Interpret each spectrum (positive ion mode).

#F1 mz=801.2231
175.040	22	C10H7O3+
207.065	100	C11H11O4+
325.076	15	C11H17O11+
355.083	20	C19H15O7+
379.084	19
421.092	10	C23H17O8+
457.109	20	C23H21O10+
765.210	10
783.196	31
801.225	47	precursor
Assignment: Ion formula probably C38H41O19+. Eluted at 194 s.
Candidates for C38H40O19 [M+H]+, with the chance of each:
2''-O-(6-sinapoylglucosyl)isovitexin, COc1cc(C=CC(=O)OCC2OC(OC3C(c4c(O)cc5oc(-c6ccc(O)cc6)cc(=O)c5c4O)OC(CO)C(O)C3O)C(O)C(O)C2O)cc(OC)c1O (0.14)
6'''-O-Sinapoylsaponarin, COc1cc(C=CC(=O)OCC2OC(Oc3cc4oc(-c5ccc(O)cc5)cc(=O)c4c(O)c3C3OC(CO)C(O)C(O)C3O)C(O)C(O)C2O)cc(OC)c1O (0.12)
COc1cc(C=CC(=O)OCC2OC(Oc3c(-c4ccc(O)cc4)oc4cc(OC5OC(C)C(O)C(O)C5O)cc(O)c4c3=O)C(O)C(O)C2O)cc(OC)c1O (0.06)
2''-O-(4-sinapoylarabinosyl)isoscoparin, COc1cc(-c2cc(=O)c3c(O)c(C4OC(CO)C(O)C(O)C4OC4OCC(OC(=O)C=Cc5cc(OC)c(O)c(OC)c5)C(O)C4O)c(O)cc3o2)ccc1O (0.06)
COc1cc(C=CC(=O)OCC2OC(OCC3OC(c4c(O)cc5oc(-c6ccc(O)cc6)cc(=O)c5c4O)C(O)C(O)C3O)C(O)C(O)C2O)cc(OC)c1O (0.06)
not listed (0.56)

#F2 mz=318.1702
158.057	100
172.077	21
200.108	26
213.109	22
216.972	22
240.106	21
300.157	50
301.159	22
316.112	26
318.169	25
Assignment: Ion formula probably C18H24NO4+. Some main peaks are unassigned, so the spectrum may be mixed. Eluted at 214 s.

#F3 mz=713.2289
141.055	6	C7H9O3+
175.040	27	C10H7O3+
176.040	6
183.066	42	C9H11O4+
207.066	100	C11H11O4+
208.070	11
369.120	37	C17H21O9+
370.121	7
465.131	8
494.266	6
Assignment: Likely formula C32H40O18 ([M+H]+, ion C32H41O18+). Eluted at 203 s.

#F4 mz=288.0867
113.056	4
187.025	4
227.920	3
230.043	11
231.049	6
262.047	4
272.055	6	C14H10NO5+ (CH4 lost)
273.065	62
274.069	7
288.088	100	precursor
Assignment: Ion formula probably C15H14NO5+. Eluted at 221 s.

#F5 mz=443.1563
127.038	18	C6H7O3+
145.049	15	C6H9O4+
154.061	11
163.074	19	C10H11O2+
195.101	100	C11H15O3+
196.103	14
231.044	9
249.060	8	C9H13O8+
303.127	7
441.082	8
Assignment: Likely formula C20H26O11 ([M+H]+, ion C20H27O11+). Eluted at 201 s.

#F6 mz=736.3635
224.119	3	C14H14N3+
377.172	4
664.349	5	C34H46N7O7+ (CH5NaO2 lost)
692.334	15
693.346	4
708.371	6	C34H51N7NaO8+ (CO lost)
709.387	4
722.565	3
734.357	3
736.363	100
Assignment: Likely formula C35H51N7O9 ([M+Na]+, ion C35H51N7NaO9+). This scan alone may not settle the call. Eluted at 219 s.

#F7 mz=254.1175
78.040	7
95.044	7
105.034	100	C7H5O+
179.063	6
186.098	7
216.928	8
223.060	8
232.938	8
234.949	18
254.118	60	precursor
Assignment: Ion formula probably C16H16NO2+. Eluted at 210 s.

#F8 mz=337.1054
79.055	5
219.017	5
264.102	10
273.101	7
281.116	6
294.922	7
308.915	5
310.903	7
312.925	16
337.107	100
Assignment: Ion formula probably C20H17O5+. This scan alone may not settle the call. Eluted at 203 s.

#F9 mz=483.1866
85.028	12	C4H5O2+
127.040	20	C6H7O3+
169.068	10
185.096	20	C13H13O+
202.100	25
217.122	100	C14H17O2+
231.041	14
235.133	77	C14H19O3+
236.131	10
259.135	18	C16H19O3+
Assignment: Likely formula C23H30O11 ([M+H]+, ion C23H31O11+). This scan alone may not settle the call. Eluted at 230 s.

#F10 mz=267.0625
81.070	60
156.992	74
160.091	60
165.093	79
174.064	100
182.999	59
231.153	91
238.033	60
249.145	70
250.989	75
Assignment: Low-mass fragments fit 81.070 C6H9+. Formula: undetermined. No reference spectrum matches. Eluted at 207 s.

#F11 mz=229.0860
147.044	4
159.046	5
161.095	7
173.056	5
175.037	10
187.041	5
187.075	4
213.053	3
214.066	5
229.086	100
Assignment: Composition C14H13O3+; not identified further. Eluted at 194 s.

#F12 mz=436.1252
105.032	3
231.054	6
274.071	100	C14H12NO5+
275.076	18
436.126	49	precursor
Assignment: Likely formula C20H21NO10 ([M+H]+, ion C20H22NO10+). Eluted at 211 s.

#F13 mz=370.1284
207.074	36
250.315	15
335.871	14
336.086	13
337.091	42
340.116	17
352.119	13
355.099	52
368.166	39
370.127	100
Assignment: Ion formula probably C20H20NO6+. Eluted at 207 s.

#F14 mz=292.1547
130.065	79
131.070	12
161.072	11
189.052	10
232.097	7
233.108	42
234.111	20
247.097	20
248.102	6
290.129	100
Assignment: Mass differences fit C2H7N to 247.097. Low-mass fragments fit 130.065 C9H8N+. Often a marker: 130.065 (indole methylene); isomers are possible. Formula: undetermined. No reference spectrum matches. Eluted at 228 s.

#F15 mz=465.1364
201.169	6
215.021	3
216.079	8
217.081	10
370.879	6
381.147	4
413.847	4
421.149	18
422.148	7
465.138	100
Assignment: Ion formula probably C20H26NaO11+. This scan alone may not settle the call. Eluted at 202 s.

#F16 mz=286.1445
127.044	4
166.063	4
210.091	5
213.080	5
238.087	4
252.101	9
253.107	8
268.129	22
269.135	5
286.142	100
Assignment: Likely formula C17H19NO3 ([M+H]+, ion C17H20NO3+). Eluted at 200 s.

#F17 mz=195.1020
103.058	8
135.046	15
135.081	19	C9H11O+ (C2H4O2 lost)
139.039	8	C7H7O3+ (C4H8 lost)
154.063	73
163.075	73	C10H11O2+ (CH4O lost)
163.119	8
164.076	11
184.001	7
195.102	100	precursor
Assignment: Tentatively Methoxyeugenol, C=CCc1cc(OC)c(O)c(OC)c1 or a related isomer (C11H14O3, [M+H]+). This scan alone may not settle the call. Eluted at 200 s.
Candidates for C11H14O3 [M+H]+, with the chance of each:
Methoxyeugenol, C=CCc1cc(OC)c(O)c(OC)c1 (0.39)
2,5-Dimethoxy-4-(2-propenyl)phenol, C=CCc1cc(OC)c(O)cc1OC (0.09)
C=CCc1cc(O)c(OC)c(OC)c1 (0.04)
not listed (0.48)

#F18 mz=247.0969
131.048	20	C9H7O+
189.056	100	C11H9O3+ (C3H6O lost)
190.056	11
247.096	63	precursor
Assignment: Likely formula C14H14O4 ([M+H]+, ion C14H15O4+). This scan alone may not settle the call. Eluted at 229 s.
Candidates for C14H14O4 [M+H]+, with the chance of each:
Diallyl phthalate, C=CCOC(=O)c1ccccc1C(=O)OCC=C (0.18)
7-methoxy-8-(3-oxobutyl)chromen-2-one, COc1ccc2ccc(=O)oc2c1CCC(C)=O (0.07)
8-methoxy-3-methylidene-4-(2-oxopropyl)-4H-chromen-2-one, C=C1C(=O)Oc2c(OC)cccc2C1CC(C)=O (0.03)
not listed (0.72)

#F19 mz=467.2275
127.038	17	C6H7O3+
145.050	24	C6H9O4+
145.100	15	C11H13+
159.117	22	C12H15+
201.165	41	C15H21+
203.179	100	C15H23+
204.180	17
219.175	15	C15H23O+
231.047	13
467.226	59	precursor
Assignment: Ion formula probably C24H35O9+. Eluted at 210 s.

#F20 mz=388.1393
233.086	8
252.048	6
279.051	4	C13H11O7+
282.048	5
297.065	39
298.071	12	C16H12NO5+ (C4H10O2 lost)
312.087	100	C17H14NO5+ (C3H8O2 lost)
313.091	13
370.137	11
388.142	11	precursor
Assignment: Likely formula C20H21NO7 ([M+H]+, ion C20H22NO7+). This scan alone may not settle the call. Eluted at 203 s.

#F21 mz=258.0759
189.055	5	C11H9O3+ (C3H3NO lost)
202.094	5
205.049	18	C11H9O4+ (C3H3N lost)
215.055	12
217.045	11
229.050	11	C13H9O4+ (CH3N lost)
234.951	6
243.051	39
252.953	11
258.076	100	precursor
Assignment: Ion formula probably C14H12NO4+. Eluted at 227 s.

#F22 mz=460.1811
85.028	16	C4H5O2+
87.008	12	C3H3O3+
105.021	14
127.037	24
145.051	26	C6H9O4+
154.058	13
159.035	23
195.101	100	C11H15O3+
231.045	14
455.123	13
Assignment: Likely formula C20H26O11 ([M+NH4]+, ion C20H30NO11+). Eluted at 201 s.

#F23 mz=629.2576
405.203	11
421.238	11
423.220	9
465.226	13
483.233	23
525.247	100
526.247	20
567.260	20	C30H40NaO9+ (CH2O3 lost)
568.260	11
629.261	43	precursor
Assignment: Ion formula probably C31H42NaO12+. Eluted at 227 s.

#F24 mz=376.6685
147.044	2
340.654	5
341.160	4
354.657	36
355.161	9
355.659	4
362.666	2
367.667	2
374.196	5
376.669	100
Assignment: Reads as inorganic or metal-containing ion. This scan alone may not settle the call. Eluted at 216 s.

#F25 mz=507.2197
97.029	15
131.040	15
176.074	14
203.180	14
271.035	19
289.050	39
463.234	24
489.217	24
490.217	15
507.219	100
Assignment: Ion formula probably C24H36NaO10+. Eluted at 210 s.

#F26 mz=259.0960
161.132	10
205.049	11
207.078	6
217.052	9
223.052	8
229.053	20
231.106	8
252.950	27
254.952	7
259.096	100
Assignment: Composition C15H15O4+; not identified further. This scan alone may not settle the call. Eluted at 193 s.

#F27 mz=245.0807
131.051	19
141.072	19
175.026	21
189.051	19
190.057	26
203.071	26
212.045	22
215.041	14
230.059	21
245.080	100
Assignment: Likely formula C14H12O4 ([M+H]+, ion C14H13O4+). Eluted at 206 s.

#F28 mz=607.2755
309.186	21	C21H25O2+
355.189	24	C22H27O4+
405.212	23	C19H33O9+
423.214	31	C26H31O5+
441.228	31	C26H33O6+
451.213	38
469.223	100	C27H33O7+
487.230	78	C27H35O8+
488.238	33
505.248	22	C27H37O9+
Assignment: Likely formula C31H42O12 ([M+H]+, ion C31H43O12+). Eluted at 229 s.

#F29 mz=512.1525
207.067	4
264.099	13	C15H15NNaO2+
289.057	8	C11H13O9+
352.119	7
426.158	8	C23H24NO7+ (CH3NaO3 lost)
468.163	18	C23H27NNaO8+ (CO2 lost)
469.167	6
502.131	5
509.233	5
512.152	100	precursor
Assignment: Likely formula C24H27NO10 ([M+Na]+, ion C24H27NNaO10+). This scan alone may not settle the call. Eluted at 192 s.

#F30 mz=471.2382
95.049	31	C6H7O+
193.102	27	C15H13+
203.069	27	C12H11O3+
249.128	35	C18H17O+
305.198	47	C15H29O6+
375.190	44
393.208	100	C25H29O4+ (C2H6O3 lost)
413.195	38	C24H29O6+ (C3H6O lost)
453.223	27	C27H33O6+ (H2O lost)
471.242	71	precursor
Assignment: Ion formula probably C27H35O7+. Eluted at 213 s.

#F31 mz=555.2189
337.178	5
381.157	3	C19H25O8+
441.187	13
459.216	5	C27H32NaO5+ (CH4O5 lost)
460.201	3
511.214	6
512.234	4
524.999	4
537.207	7	C28H34NaO9+ (H2O lost)
555.220	100	precursor
Assignment: Ion formula probably C28H36NaO10+. This scan alone may not settle the call. Eluted at 211 s.

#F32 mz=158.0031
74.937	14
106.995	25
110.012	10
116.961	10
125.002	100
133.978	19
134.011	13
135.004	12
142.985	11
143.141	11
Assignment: Reads as inorganic or metal-containing ion. This scan alone may not settle the call. Eluted at 221 s.

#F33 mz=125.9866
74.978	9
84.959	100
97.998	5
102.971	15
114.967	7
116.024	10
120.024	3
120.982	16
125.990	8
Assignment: Likely calcium adduct ion: CaC3H4NO2+. Eluted at 221 s.

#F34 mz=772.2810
105.033	12	C7H5O+
175.038	4	C10H7O3+
207.065	29	C11H11O4+
208.068	5
224.107	100	C15H14NO+
225.110	14
242.118	52	C15H16NO2+
243.123	11
369.117	9	C17H21O9+
Assignment: Ion formula probably C38H46NO16+. Eluted at 214 s.

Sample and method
Species: Citrus sinensis
Mass spectrometer: maXis 4G
Preparation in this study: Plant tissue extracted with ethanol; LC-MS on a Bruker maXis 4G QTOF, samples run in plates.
Material: Roots
Health: Survivor
Hlb disease rating: 1
Genotype: rootstock: Sour Orange
Strain: Parson Brown
Project: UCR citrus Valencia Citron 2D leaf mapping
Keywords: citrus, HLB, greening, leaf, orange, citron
